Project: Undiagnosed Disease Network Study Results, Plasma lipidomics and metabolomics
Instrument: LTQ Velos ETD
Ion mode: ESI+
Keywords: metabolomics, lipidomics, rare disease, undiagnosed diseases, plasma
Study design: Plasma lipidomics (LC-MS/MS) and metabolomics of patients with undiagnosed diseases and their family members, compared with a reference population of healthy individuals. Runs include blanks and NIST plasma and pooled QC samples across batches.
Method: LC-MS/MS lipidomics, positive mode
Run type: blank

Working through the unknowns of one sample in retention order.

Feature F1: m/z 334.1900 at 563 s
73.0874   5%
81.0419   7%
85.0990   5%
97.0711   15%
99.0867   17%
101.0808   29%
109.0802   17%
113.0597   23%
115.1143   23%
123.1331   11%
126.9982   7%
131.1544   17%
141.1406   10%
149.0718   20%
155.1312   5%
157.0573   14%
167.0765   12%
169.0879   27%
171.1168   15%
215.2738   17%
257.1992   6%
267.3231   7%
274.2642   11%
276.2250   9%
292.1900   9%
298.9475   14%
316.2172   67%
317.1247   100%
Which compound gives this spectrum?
Fragments with one fitting formula: 171.1168 C13H15+, 131.1544 C7H19N2+, 113.0597 C6H9O2+.

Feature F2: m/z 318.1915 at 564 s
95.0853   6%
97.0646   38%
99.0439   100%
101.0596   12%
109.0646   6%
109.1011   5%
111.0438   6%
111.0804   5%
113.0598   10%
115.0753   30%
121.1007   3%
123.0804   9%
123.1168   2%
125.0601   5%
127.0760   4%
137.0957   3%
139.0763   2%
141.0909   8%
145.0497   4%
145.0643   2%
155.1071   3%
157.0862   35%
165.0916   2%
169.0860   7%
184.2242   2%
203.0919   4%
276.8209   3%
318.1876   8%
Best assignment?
Ion C15H28NO6+, likely [M+NH4]+ of C15H24O6; structure open.
Candidates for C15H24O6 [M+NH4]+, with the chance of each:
  CC=COC1C(C2COC(C)(C)O2)OC2OC(C)(C)OC21, p=0.11
  other, p=0.89

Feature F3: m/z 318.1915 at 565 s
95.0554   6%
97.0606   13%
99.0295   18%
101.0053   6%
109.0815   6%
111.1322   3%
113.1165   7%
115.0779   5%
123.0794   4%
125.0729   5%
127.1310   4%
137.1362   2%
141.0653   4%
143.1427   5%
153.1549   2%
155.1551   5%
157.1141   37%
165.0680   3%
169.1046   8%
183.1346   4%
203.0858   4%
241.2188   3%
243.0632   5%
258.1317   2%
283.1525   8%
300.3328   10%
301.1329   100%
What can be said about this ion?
Tentative composition C15H28NO6+. This scan alone may not settle the call. Much of the strong signal is not assigned to this ion.

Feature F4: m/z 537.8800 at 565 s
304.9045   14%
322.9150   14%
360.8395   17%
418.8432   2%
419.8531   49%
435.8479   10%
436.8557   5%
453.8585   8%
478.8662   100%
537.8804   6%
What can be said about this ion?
Likely inorganic or metal-containing ion.

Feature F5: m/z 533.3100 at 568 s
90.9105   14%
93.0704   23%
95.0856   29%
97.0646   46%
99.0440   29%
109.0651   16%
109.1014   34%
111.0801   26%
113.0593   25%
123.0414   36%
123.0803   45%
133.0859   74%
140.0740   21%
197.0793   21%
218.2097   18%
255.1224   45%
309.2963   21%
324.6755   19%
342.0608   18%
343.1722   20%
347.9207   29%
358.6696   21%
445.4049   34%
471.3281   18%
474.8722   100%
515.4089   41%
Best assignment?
Tentative composition C30H45O8+. This scan alone may not settle the call.

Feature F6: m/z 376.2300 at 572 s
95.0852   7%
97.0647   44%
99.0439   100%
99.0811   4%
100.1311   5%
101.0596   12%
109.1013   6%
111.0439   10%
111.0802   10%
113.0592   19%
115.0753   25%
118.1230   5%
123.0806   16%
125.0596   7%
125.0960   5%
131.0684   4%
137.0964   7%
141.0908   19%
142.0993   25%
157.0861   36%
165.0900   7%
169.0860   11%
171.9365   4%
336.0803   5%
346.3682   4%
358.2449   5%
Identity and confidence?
Fragments with one fitting formula: 157.0861 C8H13O3+, 99.0439 C5H7O2+, 97.0647 C6H9O+. Formula candidates: C16H35NNaO7+ 0.77. Top candidate: [M+Na]+ of C16H35NO7.

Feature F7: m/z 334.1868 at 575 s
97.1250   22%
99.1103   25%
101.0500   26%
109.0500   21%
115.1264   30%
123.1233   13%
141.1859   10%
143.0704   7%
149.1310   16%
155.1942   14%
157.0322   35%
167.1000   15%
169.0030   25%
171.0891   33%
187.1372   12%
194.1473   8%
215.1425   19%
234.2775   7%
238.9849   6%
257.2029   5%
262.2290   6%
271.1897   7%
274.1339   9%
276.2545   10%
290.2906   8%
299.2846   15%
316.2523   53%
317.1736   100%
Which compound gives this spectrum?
Fragments with one fitting formula: 143.0704 C7H11O3+, 109.0500 C3H9O4+.

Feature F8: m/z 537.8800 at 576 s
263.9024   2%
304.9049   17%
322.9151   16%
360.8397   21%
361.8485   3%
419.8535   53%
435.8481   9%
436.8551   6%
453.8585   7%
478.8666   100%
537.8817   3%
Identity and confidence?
Likely inorganic or metal-containing ion.

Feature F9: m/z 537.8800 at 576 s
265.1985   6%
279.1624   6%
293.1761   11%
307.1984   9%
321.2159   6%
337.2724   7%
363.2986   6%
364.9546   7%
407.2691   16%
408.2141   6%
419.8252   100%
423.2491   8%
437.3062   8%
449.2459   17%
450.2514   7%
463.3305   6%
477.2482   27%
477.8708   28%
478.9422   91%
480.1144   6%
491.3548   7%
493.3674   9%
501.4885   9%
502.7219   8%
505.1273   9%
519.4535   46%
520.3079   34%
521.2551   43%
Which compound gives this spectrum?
Likely inorganic or metal-containing ion. This scan alone may not settle the call.

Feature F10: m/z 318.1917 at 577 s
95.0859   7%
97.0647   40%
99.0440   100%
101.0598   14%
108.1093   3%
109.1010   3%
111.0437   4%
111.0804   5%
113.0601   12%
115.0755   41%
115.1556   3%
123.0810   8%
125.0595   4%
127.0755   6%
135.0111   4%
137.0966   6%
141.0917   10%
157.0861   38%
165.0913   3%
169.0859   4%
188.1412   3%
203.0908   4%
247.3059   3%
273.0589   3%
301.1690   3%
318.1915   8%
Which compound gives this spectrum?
Assigned ions: 115.0755 C6H11O2+, 99.0440 C5H7O2+. Ion C15H28NO6+, likely [M+NH4]+ of C15H24O6; structure open.
Candidates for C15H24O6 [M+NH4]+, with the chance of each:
  CC=COC1C(C2COC(C)(C)O2)OC2OC(C)(C)OC21, p=0.11
  other, p=0.89

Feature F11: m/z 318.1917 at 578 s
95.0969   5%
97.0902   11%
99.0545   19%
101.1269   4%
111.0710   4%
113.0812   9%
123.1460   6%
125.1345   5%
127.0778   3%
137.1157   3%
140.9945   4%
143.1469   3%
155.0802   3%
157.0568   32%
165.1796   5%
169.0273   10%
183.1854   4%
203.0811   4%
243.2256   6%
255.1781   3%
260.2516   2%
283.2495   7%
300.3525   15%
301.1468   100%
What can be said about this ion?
Ion formula C15H28NO6+; adduct and structure open. This scan alone may not settle the call. Much of the strong signal is not assigned to this ion.

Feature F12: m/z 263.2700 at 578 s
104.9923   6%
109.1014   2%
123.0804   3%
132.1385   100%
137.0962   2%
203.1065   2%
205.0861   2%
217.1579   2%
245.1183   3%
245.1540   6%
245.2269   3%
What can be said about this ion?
Tentative composition C14H35N2O2+.

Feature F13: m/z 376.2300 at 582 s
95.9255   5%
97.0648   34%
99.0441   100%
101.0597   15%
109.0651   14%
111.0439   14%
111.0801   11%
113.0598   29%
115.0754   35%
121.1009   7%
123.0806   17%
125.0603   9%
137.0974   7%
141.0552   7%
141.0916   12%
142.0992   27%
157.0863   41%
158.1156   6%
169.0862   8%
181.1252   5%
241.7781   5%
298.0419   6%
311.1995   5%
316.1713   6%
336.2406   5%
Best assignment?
Formula candidates: C16H35NNaO7+ 0.71. Top candidate: [M+Na]+ of C16H35NO7. Under C16H35NNaO7+: fragment formulas: 157.0863 C8H13O3+, 123.0806 C8H11O+, 115.0754 C6H11O2+, 113.0598 C6H9O2+, 99.0441 C5H7O2+, 97.0648 C6H9O+.

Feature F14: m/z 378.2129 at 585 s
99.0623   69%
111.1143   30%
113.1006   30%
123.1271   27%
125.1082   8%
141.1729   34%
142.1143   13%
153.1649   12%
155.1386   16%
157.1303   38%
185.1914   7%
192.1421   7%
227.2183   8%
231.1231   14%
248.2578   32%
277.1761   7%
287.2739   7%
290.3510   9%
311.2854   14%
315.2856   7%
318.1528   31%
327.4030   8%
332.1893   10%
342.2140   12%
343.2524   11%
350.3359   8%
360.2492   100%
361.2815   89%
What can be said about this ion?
Tentative composition C17H32NO8+. This scan alone may not settle the call. Much of the strong signal is not assigned to this ion.

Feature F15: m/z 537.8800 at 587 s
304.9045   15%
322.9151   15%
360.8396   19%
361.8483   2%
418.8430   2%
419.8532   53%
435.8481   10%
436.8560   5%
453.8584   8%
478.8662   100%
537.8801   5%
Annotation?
Likely inorganic or metal-containing ion.

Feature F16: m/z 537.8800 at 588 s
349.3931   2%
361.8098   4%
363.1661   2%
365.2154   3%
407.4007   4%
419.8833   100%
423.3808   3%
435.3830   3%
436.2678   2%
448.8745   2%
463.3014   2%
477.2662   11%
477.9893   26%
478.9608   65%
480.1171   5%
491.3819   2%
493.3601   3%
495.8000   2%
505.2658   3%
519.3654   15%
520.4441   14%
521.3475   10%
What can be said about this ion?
Likely inorganic or metal-containing ion. This scan alone may not settle the call.

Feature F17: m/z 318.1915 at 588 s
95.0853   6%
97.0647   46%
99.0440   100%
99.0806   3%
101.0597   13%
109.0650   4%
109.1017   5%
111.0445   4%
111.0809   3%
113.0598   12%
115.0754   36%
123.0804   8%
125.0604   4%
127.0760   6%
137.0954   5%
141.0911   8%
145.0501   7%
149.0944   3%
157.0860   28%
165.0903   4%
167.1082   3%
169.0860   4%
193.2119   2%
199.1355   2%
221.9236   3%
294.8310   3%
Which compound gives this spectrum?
Assigned ions: 115.0754 C6H11O2+, 99.0440 C5H7O2+, 97.0647 C6H9O+. Ion C15H28NO6+, likely [M+NH4]+ of C15H24O6; structure open.
Candidates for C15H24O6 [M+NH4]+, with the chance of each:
  CC=COC1C(C2COC(C)(C)O2)OC2OC(C)(C)OC21, p=0.11
  other, p=0.89

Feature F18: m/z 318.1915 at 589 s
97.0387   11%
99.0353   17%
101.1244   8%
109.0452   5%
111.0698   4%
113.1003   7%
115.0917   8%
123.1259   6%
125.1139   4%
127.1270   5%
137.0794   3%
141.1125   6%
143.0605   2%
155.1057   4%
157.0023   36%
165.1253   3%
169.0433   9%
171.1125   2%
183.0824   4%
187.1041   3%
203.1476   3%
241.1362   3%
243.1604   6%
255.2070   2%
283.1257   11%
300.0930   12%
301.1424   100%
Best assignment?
Ion formula C15H28NO6+; adduct and structure open. This scan alone may not settle the call. Much of the strong signal is not assigned to this ion.

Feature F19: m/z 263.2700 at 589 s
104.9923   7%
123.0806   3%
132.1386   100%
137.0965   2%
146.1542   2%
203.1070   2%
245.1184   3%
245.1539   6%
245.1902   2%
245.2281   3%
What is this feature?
Tentative composition C14H35N2O2+.
